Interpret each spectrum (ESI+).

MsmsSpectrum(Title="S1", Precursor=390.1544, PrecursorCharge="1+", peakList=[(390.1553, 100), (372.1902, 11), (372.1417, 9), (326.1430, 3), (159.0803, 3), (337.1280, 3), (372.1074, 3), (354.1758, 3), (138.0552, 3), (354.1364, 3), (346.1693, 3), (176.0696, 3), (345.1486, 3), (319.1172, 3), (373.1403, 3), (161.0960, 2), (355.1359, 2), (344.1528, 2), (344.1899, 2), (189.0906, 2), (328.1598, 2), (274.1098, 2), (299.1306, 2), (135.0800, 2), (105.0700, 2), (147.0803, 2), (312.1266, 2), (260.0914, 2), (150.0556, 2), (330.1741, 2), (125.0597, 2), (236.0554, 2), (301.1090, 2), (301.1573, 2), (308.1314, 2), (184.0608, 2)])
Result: Tentative composition C20H24NO7+. RT = 3.1 min

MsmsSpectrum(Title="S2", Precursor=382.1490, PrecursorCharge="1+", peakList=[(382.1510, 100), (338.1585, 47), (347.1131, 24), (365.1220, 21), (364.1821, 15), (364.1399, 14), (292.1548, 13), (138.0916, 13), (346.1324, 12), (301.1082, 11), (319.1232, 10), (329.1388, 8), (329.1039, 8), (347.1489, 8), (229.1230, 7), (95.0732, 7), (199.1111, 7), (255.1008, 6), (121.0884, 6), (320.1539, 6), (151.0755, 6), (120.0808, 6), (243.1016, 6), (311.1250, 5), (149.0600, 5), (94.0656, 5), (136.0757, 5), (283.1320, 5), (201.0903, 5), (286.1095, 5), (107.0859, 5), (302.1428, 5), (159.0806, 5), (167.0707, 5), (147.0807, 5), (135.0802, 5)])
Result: Likely formula C18H23NO8 ([M+H]+, ion C18H24NO8+). RT = 3.1 min

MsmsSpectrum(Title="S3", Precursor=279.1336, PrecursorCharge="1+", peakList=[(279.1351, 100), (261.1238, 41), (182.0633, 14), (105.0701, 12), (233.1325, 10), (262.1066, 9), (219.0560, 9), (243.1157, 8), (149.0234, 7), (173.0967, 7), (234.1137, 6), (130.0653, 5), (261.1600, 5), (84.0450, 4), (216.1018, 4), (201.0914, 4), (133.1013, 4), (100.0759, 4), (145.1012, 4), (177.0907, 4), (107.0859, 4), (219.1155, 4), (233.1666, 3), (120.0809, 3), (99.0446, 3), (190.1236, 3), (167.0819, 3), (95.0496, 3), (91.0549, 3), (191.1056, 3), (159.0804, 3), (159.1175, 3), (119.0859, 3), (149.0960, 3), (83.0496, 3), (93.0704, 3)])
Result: Likely formula C14H18N2O4 ([M+H]+, ion C14H19N2O4+). Estimated probability 0.82. RT = 3.1 min.
Assigned peaks: 83.0496 = C5H7O+ (C9H12N2O3 lost); 84.0450 = C4H6NO+ (C10H13NO3 lost); 91.0549 = C7H7+ (C7H12N2O4 lost); 93.0704 = C7H9+ (C7H10N2O4 lost); 95.0496 = C6H7O+ (C8H12N2O3 lost); 99.0446 = C5H7O2+ (C9H12N2O2 lost); 100.0759 = C5H10NO+ (C9H9NO3 lost); 105.0701 = C8H9+ (C6H10N2O4 lost); 107.0859 = C8H11+ (C6H8N2O4 lost); 119.0859 = C9H11+ (C5H8N2O4 lost); 120.0809 = C8H10N+ (C6H9NO4 lost); 130.0653 = C9H8N+ (C5H11NO4 lost); 133.1013 = C10H13+ (C4H6N2O4 lost); 145.1012 = C11H13+ (C3H6N2O4 lost); 149.0234 = C8H5O3+ (C6H14N2O lost); 149.0960 = C10H13O+ (C4H6N2O3 lost); 159.0804 = C11H11O+ (C3H8N2O3 lost); 159.1175 = C12H15+ (C2H4N2O4 lost); 167.0819 = C8H11N2O2+ (C6H8O2 lost); 173.0967 = C12H13O+ (C2H6N2O3 lost); 177.0907 = C11H13O2+ (C3H6N2O2 lost); 190.1236 = C12H16NO+ (C2H3NO3 lost); 201.0914 = C13H13O2+ (CH6N2O2 lost); 216.1018 = C13H14NO2+ (CH5NO2 lost); 234.1137 = C13H16NO3+ (CH3NO lost); 261.1238 = C14H17N2O3+ (H2O lost); 279.1351 = C14H19N2O4+ (precursor)

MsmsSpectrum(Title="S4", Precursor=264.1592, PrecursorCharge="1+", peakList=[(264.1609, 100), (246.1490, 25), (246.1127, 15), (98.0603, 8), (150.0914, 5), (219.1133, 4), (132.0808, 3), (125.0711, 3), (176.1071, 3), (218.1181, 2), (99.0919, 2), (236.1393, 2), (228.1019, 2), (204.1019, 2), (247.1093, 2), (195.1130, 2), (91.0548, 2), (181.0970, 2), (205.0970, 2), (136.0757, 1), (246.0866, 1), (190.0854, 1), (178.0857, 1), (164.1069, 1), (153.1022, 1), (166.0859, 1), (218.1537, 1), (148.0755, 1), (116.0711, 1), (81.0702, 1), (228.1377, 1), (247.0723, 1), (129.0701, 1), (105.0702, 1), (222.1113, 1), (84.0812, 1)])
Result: Likely formula C15H21NO3 ([M+H]+, ion C15H22NO3+). Estimated probability 0.76. RT = 3.2 min.
Assigned peaks: 81.0702 = C6H9+ (C9H13NO3 lost); 91.0548 = C7H7+ (C8H15NO3 lost); 98.0603 = C5H8NO+ (C10H14O2 lost); 105.0702 = C8H9+ (C7H13NO3 lost); 116.0711 = C5H10NO2+ (C10H12O lost); 129.0701 = C10H9+ (C5H13NO3 lost); 132.0808 = C9H10N+ (C6H12O3 lost); 136.0757 = C8H10NO+ (C7H12O2 lost); 148.0755 = C9H10NO+ (C6H12O2 lost); 150.0914 = C9H12NO+ (C6H10O2 lost); 164.1069 = C10H14NO+ (C5H8O2 lost); 166.0859 = C9H12NO2+ (C6H10O lost); 176.1071 = C11H14NO+ (C4H8O2 lost); 178.0857 = C10H12NO2+ (C5H10O lost); 204.1019 = C12H14NO2+ (C3H8O lost); 218.1181 = C13H16NO2+ (C2H6O lost); 218.1537 = C14H20NO+ (CH2O2 lost); 246.1490 = C15H20NO2+ (H2O lost); 264.1609 = C15H22NO3+ (precursor)

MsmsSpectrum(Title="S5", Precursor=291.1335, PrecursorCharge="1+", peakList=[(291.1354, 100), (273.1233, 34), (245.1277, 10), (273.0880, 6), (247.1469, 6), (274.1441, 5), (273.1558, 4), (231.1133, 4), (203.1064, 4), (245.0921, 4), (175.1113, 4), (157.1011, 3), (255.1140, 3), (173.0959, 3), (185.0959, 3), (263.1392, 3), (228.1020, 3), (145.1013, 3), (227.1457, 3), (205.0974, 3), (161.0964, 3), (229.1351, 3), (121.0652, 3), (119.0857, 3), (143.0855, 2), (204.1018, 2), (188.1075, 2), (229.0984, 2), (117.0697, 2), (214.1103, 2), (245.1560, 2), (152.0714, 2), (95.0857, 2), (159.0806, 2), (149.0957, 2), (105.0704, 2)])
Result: Likely formula C15H18N2O4 ([M+H]+, ion C15H19N2O4+). Estimated probability 0.72. RT = 3.2 min.
Assigned peaks: 95.0857 = C7H11+ (C8H8N2O4 lost); 105.0704 = C8H9+ (C7H10N2O4 lost); 117.0697 = C9H9+ (C6H10N2O4 lost); 119.0857 = C9H11+ (C6H8N2O4 lost); 121.0652 = C8H9O+ (C7H10N2O3 lost); 143.0855 = C11H11+ (C4H8N2O4 lost); 145.1013 = C11H13+ (C4H6N2O4 lost); 149.0957 = C10H13O+ (C5H6N2O3 lost); 152.0714 = C8H10NO2+ (C7H9NO2 lost); 157.1011 = C12H13+ (C3H6N2O4 lost); 159.0806 = C11H11O+ (C4H8N2O3 lost); 161.0964 = C11H13O+ (C4H6N2O3 lost); 173.0959 = C12H13O+ (C3H6N2O3 lost); 175.1113 = C12H15O+ (C3H4N2O3 lost); 185.0959 = C13H13O+ (C2H6N2O3 lost); 188.1075 = C12H14NO+ (C3H5NO3 lost); 203.1064 = C13H15O2+ (C2H4N2O2 lost); 204.1018 = C12H14NO2+ (C3H5NO2 lost); 205.0974 = C11H13N2O2+ (C4H6O2 lost); 228.1020 = C14H14NO2+ (CH5NO2 lost); 229.0984 = C13H13N2O2+ (C2H6O2 lost); 231.1133 = C13H15N2O2+ (C2H4O2 lost); 245.0921 = C13H13N2O3+ (C2H6O lost); 255.1140 = C15H15N2O2+ (2 H2O lost); 263.1392 = C14H19N2O3+ (CO lost); 273.1233 = C15H17N2O3+ (H2O lost); 291.1354 = C15H19N2O4+ (precursor)

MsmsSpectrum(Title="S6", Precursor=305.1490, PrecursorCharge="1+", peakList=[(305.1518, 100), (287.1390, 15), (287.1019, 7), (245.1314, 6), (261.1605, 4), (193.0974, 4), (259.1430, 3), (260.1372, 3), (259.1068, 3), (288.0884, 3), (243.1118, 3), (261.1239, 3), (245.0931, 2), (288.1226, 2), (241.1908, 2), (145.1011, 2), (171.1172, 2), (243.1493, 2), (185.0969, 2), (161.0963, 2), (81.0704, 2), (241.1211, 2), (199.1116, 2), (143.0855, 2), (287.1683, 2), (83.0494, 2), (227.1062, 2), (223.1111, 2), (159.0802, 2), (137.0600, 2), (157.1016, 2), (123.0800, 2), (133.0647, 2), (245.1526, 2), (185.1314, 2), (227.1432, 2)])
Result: Tentative composition C16H21N2O4+. Estimated probability 0.84. RT = 3.2 min.
Assigned peaks: 81.0704 = C6H9+; 83.0494 = C5H7O+; 123.0800 = C8H11O+ (C8H10N2O3 lost); 133.0647 = C9H9O+ (C7H12N2O3 lost); 137.0600 = C8H9O2+ (C8H12N2O2 lost); 143.0855 = C11H11+ (C5H10N2O4 lost); 145.1011 = C11H13+ (C5H8N2O4 lost); 157.1016 = C12H13+ (C4H8N2O4 lost); 159.0802 = C11H11O+ (C5H10N2O3 lost); 161.0963 = C11H13O+ (C5H8N2O3 lost); 171.1172 = C13H15+ (C3H6N2O4 lost); 185.0969 = C13H13O+ (C3H8N2O3 lost); 193.0974 = C10H13N2O2+ (C6H8O2 lost); 199.1116 = C14H15O+ (C2H6N2O3 lost); 227.1062 = C15H15O2+ (CH6N2O2 lost); 243.1493 = C15H19N2O+ (CH2O3 lost); 245.0931 = C13H13N2O3+ (C3H8O lost); 261.1239 = C14H17N2O3+ (C2H4O lost); 261.1605 = C15H21N2O2+ (CO2 lost); 287.1390 = C16H19N2O3+ (H2O lost); 288.1226 = C16H18NO4+ (NH3 lost); 305.1518 = C16H21N2O4+ (precursor)

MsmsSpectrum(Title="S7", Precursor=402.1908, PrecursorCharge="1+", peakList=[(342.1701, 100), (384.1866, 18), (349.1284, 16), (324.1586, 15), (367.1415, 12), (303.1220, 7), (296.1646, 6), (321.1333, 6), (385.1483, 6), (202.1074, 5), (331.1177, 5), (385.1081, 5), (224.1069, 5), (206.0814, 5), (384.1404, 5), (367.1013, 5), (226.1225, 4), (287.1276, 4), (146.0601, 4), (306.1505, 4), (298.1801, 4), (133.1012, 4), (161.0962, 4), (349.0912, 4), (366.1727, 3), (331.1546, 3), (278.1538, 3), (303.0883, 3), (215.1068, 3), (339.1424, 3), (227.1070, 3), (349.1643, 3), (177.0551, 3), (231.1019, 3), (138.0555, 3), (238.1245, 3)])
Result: Neutral losses: C2H4O2 to 342.1701. Formula candidates: C22H28NO6+, score 0.63. Under C22H28NO6+: fragment formulas: 342.1701 C20H24NO4+, 331.1177 C18H19O6+, 321.1333 C17H21O6+, 296.1646 C19H22NO2+, 287.1276 C17H19O4+, 226.1225 C15H16NO+, 224.1069 C15H14NO+, 206.0814 C11H12NO3+, 202.1074 C9H16NO4+, 146.0601 C9H8NO+. RT = 3.3 min

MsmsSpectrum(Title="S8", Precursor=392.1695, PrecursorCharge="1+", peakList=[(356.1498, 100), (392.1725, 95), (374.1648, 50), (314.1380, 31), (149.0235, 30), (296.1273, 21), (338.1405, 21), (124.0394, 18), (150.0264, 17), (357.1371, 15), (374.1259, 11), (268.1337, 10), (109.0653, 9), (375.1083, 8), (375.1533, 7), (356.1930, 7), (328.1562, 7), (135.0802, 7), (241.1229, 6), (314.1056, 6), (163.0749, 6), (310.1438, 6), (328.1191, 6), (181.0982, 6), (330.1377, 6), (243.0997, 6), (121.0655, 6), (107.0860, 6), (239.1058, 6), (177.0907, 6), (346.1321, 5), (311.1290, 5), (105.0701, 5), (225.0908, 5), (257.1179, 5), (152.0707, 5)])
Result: Likely formula C20H25NO7 ([M+H]+, ion C20H26NO7+). RT = 3.3 min

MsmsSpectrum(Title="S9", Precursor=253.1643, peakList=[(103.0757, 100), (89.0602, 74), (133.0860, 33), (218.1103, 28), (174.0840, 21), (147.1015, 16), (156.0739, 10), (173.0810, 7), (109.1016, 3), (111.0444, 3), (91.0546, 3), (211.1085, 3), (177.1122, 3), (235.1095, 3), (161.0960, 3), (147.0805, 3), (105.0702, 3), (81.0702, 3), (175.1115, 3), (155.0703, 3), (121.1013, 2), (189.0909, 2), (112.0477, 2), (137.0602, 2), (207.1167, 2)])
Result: [M+H]+ of C11H24O6; a weak lead is 2,5,8,11,14-Pentaoxahexadecan-16-ol, COCCOCCOCCOCCOCCO or something close to it. Estimated probability 0.52. RT = 3.3 min.
Structure candidates for C11H24O6 [M+H]+, most likely first: 2,5,8,11,14-Pentaoxahexadecan-16-ol, COCCOCCOCCOCCOCCO (39%); other (61%)
Assigned peaks: 89.0602 = C4H9O2+ (C7H16O4 lost); 103.0757 = C5H11O2+ (C6H14O4 lost); 133.0860 = C6H13O3+ (C5H12O3 lost); 147.1015 = C7H15O3+ (C4H10O3 lost); 173.0810 = C8H13O4+ (C3H12O2 lost)

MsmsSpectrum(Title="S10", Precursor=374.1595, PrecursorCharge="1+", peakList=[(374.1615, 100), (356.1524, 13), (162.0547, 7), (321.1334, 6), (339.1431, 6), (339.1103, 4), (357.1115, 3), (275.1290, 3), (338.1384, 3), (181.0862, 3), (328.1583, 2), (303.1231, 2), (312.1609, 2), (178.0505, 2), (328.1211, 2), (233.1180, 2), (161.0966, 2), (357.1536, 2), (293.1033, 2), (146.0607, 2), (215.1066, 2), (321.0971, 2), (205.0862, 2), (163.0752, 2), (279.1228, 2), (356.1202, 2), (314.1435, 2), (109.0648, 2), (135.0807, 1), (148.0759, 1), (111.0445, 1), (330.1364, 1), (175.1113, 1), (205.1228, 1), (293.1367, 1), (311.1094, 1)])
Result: Likely formula C20H23NO6 ([M+H]+, ion C20H24NO6+). A better scan would help confirm this. Estimated probability 0.77. RT = 3.4 min.
Assigned peaks: 109.0648 = C7H9O+; 111.0445 = C6H7O2+; 146.0607 = C9H8NO+; 148.0759 = C9H10NO+; 161.0966 = C11H13O+; 162.0547 = C9H8NO2+; 163.0752 = C10H11O2+; 175.1113 = C12H15O+ (C8H9NO5 lost); 178.0505 = C9H8NO3+ (C11H16O3 lost); 181.0862 = C10H13O3+ (C10H11NO3 lost); 205.0862 = C12H13O3+ (C8H11NO3 lost); 205.1228 = C13H17O2+ (C7H7NO4 lost); 215.1066 = C14H15O2+ (C6H9NO4 lost); 233.1180 = C14H17O3+ (C6H7NO3 lost); 275.1290 = C16H19O4+ (C4H5NO2 lost); 279.1228 = C15H19O5+ (C5H5NO lost); 293.1033 = C15H17O6+ (C5H7N lost); 303.1231 = C17H19O5+ (C3H5NO lost); 312.1609 = C19H22NO3+ (CH2O3 lost); 321.1334 = C17H21O6+ (C3H3N lost); 338.1384 = C20H20NO4+ (2 H2O lost); 374.1615 = C20H24NO6+ (precursor)

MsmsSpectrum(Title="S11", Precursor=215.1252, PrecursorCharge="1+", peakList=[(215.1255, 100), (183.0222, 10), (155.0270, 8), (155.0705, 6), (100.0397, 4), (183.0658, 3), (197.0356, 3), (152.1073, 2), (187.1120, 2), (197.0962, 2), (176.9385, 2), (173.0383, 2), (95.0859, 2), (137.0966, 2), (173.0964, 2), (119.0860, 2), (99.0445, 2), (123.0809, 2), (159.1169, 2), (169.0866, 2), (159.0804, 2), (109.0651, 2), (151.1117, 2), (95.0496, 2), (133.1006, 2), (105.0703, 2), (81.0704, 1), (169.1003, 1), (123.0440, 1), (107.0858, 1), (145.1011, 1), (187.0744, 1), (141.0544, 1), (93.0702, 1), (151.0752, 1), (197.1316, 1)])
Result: Fragments with one fitting formula: 169.0866 C9H13O3+, 155.0705 C8H11O3+. RT = 3.4 min

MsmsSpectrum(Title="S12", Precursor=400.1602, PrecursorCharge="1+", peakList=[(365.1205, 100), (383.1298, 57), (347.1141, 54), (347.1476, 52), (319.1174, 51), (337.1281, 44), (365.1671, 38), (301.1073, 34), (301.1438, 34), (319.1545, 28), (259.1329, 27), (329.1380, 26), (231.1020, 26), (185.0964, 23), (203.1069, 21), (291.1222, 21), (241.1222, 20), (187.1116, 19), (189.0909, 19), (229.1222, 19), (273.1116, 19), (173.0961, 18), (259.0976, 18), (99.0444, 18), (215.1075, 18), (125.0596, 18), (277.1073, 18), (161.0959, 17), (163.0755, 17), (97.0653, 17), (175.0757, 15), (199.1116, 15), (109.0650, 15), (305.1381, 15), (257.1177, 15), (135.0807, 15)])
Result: Likely formula C18H22O9 ([M+NH4]+, ion C18H26NO9+). Estimated probability 0.95. RT = 3.5 min.
Assigned peaks: 97.0653 = C6H9O+; 99.0444 = C5H7O2+; 109.0650 = C7H9O+; 125.0596 = C7H9O2+; 161.0959 = C11H13O+; 163.0755 = C10H11O2+; 173.0961 = C12H13O+; 175.0757 = C11H11O2+; 185.0964 = C13H13O+; 187.1116 = C13H15O+; 189.0909 = C12H13O2+; 199.1116 = C14H15O+; 203.1069 = C13H15O2+ (C5H11NO7 lost); 215.1075 = C14H15O2+ (C4H11NO7 lost); 229.1222 = C15H17O2+ (C3H9NO7 lost); 231.1020 = C14H15O3+ (C4H11NO6 lost); 241.1222 = C16H17O2+ (C2H9NO7 lost); 257.1177 = C16H17O3+ (C2H9NO6 lost); 259.0976 = C15H15O4+ (C3H11NO5 lost); 259.1329 = C16H19O3+ (C2H7NO6 lost); 277.1073 = C15H17O5+ (C3H9NO4 lost); 301.1073 = C17H17O5+ (CH9NO4 lost); 305.1381 = C17H21O5+ (CH5NO4 lost); 319.1174 = C17H19O6+ (CH7NO3 lost); 337.1281 = C17H21O7+ (CH5NO2 lost); 347.1141 = C18H19O7+ (2 H2O + NH3 lost)

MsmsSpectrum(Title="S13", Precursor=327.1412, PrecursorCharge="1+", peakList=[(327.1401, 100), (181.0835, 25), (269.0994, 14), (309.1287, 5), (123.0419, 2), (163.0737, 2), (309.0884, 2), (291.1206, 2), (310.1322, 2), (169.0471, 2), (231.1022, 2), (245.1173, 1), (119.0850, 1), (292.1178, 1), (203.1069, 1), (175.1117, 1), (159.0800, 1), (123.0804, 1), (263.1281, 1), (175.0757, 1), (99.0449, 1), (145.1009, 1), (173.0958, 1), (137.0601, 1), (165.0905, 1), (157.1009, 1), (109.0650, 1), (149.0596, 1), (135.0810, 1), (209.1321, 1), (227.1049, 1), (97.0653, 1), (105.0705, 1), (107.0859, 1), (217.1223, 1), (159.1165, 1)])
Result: Tentative composition C14H24NaO7+. Estimated probability 0.71. RT = 3.5 min.
Assigned peaks: 99.0449 = C5H7O2+; 109.0650 = C7H9O+; 119.0850 = C9H11+; 123.0419 = C5H8NaO2+; 123.0804 = C8H11O+; 137.0601 = C8H9O2+ (C6H15NaO5 lost); 145.1009 = C11H13+ (C3H11NaO7 lost); 149.0596 = C9H9O2+ (C5H15NaO5 lost); 157.1009 = C12H13+ (C2H11NaO7 lost); 159.0800 = C11H11O+ (C3H13NaO6 lost); 163.0737 = C8H12NaO2+ (C6H12O5 lost); 165.0905 = C10H13O2+ (C4H11NaO5 lost); 169.0471 = C6H10NaO4+ (C8H14O3 lost); 173.0958 = C12H13O+ (C2H11NaO6 lost); 175.0757 = C11H11O2+ (C3H13NaO5 lost); 175.1117 = C12H15O+ (C2H9NaO6 lost); 181.0835 = C8H14NaO3+ (C6H10O4 lost); 203.1069 = C13H15O2+ (CH9NaO5 lost); 231.1022 = C14H15O3+ (H9NaO4 lost); 269.0994 = C11H18NaO6+ (C3H6O lost); 327.1401 = C14H24NaO7+ (precursor)

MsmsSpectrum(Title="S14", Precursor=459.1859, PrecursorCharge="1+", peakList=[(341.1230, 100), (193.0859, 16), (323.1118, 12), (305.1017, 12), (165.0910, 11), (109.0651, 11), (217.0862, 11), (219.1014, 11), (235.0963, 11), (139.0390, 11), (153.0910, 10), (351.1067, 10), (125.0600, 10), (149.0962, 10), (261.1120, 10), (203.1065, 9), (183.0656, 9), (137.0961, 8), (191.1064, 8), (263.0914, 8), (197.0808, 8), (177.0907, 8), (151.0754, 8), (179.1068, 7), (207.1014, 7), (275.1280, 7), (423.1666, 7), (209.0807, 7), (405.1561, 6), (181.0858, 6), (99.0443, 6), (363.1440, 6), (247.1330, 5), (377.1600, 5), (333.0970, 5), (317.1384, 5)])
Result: Tentative composition C21H31O11+. Estimated probability 0.81. RT = 3.6 min.
Assigned peaks: 99.0443 = C5H7O2+; 109.0651 = C7H9O+; 125.0600 = C7H9O2+; 137.0961 = C9H13O+; 139.0390 = C7H7O3+; 149.0962 = C10H13O+; 151.0754 = C9H11O2+; 153.0910 = C9H13O2+; 165.0910 = C10H13O2+; 177.0907 = C11H13O2+; 179.1068 = C11H15O2+; 181.0858 = C10H13O3+; 183.0656 = C9H11O4+; 191.1064 = C12H15O2+; 193.0859 = C11H13O3+; 197.0808 = C10H13O4+; 203.1065 = C13H15O2+; 207.1014 = C12H15O3+; 209.0807 = C11H13O4+; 217.0862 = C13H13O3+; 219.1014 = C13H15O3+; 235.0963 = C13H15O4+; 247.1330 = C15H19O3+; 261.1120 = C15H17O4+ (C6H14O7 lost); 263.0914 = C14H15O5+ (C7H16O6 lost); 275.1280 = C16H19O4+ (C5H12O7 lost); 317.1384 = C18H21O5+ (C3H10O6 lost); 341.1230 = C16H21O8+ (C5H10O3 lost); 363.1440 = C19H23O7+ (C2H8O4 lost); 377.1600 = C20H25O7+ (CH6O4 lost); 405.1561 = C21H25O8+ (3 H2O lost); 423.1666 = C21H27O9+ (2 H2O lost)

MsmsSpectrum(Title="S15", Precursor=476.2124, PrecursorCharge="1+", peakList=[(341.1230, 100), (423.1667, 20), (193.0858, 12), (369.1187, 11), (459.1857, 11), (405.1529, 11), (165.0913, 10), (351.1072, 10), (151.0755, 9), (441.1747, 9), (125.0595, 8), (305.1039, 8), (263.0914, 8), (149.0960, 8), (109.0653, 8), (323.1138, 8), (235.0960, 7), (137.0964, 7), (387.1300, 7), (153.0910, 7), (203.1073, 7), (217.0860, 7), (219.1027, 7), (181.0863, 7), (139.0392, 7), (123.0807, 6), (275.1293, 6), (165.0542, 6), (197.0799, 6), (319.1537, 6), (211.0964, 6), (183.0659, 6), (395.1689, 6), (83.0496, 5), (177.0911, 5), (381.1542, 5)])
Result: Tentative composition C21H34NO11+. Estimated probability 0.65. RT = 3.6 min.
Assigned peaks: 83.0496 = C5H7O+; 109.0653 = C7H9O+; 123.0807 = C8H11O+; 125.0595 = C7H9O2+; 137.0964 = C9H13O+; 139.0392 = C7H7O3+; 149.0960 = C10H13O+; 151.0755 = C9H11O2+; 153.0910 = C9H13O2+; 165.0542 = C9H9O3+; 165.0913 = C10H13O2+; 177.0911 = C11H13O2+; 181.0863 = C10H13O3+; 183.0659 = C9H11O4+; 193.0858 = C11H13O3+; 203.1073 = C13H15O2+; 211.0964 = C11H15O4+; 217.0860 = C13H13O3+; 219.1027 = C13H15O3+; 235.0960 = C13H15O4+; 319.1537 = C18H23O5+ (C3H11NO6 lost); 341.1230 = C16H21O8+ (C5H13NO3 lost); 381.1542 = C19H25O8+ (C2H9NO3 lost); 387.1300 = C17H23O10+ (C4H11NO lost); 423.1667 = C21H27O9+ (2 H2O + NH3 lost); 459.1857 = C21H31O11+ (NH3 lost)

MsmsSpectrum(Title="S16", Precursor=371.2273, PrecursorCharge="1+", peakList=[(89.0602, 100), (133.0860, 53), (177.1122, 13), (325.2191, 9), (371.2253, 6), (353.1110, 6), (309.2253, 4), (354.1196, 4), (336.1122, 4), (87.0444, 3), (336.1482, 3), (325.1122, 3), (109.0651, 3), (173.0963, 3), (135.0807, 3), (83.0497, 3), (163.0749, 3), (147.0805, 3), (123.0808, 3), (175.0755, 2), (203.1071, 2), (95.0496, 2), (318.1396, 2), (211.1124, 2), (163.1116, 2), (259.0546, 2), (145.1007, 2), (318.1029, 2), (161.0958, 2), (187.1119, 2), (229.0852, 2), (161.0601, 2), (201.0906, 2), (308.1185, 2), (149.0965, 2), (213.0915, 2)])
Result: [M+H]+ of C16H34O9; best candidate, uncertain: Octaethylene glycol, OCCOCCOCCOCCOCCOCCOCCOCCO. Estimated probability 0.62. RT = 3.6 min.
Structure candidates for C16H34O9 [M+H]+, most likely first: Octaethylene glycol, OCCOCCOCCOCCOCCOCCOCCOCCO (62%); other (38%)
Assigned peaks: 89.0602 = C4H9O2+; 133.0860 = C6H13O3+; 177.1122 = C8H17O4+ (C8H18O5 lost); 371.2253 = C16H35O9+ (precursor)

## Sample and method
Source given for the study: environmental samples
Instrument: Q Exactive
Preparation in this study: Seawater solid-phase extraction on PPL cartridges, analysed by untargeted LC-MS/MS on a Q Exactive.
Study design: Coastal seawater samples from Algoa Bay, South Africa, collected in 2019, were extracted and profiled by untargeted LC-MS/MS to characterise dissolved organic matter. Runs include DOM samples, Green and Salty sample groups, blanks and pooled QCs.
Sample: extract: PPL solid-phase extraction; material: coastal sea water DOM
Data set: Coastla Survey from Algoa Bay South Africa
